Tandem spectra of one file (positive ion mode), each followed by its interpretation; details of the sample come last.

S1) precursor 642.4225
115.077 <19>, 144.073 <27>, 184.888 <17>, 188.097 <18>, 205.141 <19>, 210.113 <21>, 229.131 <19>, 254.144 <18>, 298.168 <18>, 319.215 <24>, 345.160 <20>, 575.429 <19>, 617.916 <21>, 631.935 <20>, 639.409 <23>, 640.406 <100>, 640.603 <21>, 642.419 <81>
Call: No annotation. Observed at 9.6 min.

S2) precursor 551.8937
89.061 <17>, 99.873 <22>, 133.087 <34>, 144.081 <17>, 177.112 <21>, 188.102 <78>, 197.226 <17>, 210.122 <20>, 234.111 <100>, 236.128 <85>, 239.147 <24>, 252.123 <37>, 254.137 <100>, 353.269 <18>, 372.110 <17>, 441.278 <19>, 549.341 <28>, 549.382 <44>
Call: Small ions: 144.081 C10H10N+. Observed at 9.7 min.

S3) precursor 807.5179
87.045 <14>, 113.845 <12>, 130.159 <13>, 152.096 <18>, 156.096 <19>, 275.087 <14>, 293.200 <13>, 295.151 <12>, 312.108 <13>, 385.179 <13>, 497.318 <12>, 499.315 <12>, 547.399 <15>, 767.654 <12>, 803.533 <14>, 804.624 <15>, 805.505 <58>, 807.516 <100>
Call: Small ions: 130.159 C8H20N+, 87.045 C4H7O2+. Observed at 10.7 min.

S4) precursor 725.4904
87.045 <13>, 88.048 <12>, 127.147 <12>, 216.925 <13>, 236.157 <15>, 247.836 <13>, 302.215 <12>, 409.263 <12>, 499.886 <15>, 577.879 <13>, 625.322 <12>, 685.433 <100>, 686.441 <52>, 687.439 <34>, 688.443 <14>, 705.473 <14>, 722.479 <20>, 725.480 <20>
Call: Small ions: 127.147 C9H19+, 87.045 C4H7O2+. Observed at 13.0 min.

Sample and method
Source: Pseudomonas aeruginosa
Acquired on: maXis
Preparation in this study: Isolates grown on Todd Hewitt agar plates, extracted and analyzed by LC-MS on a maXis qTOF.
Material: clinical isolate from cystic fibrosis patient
Medium: Todd Hewitt agar
Data set: CF Strains Todd Hewitt Agar
Repository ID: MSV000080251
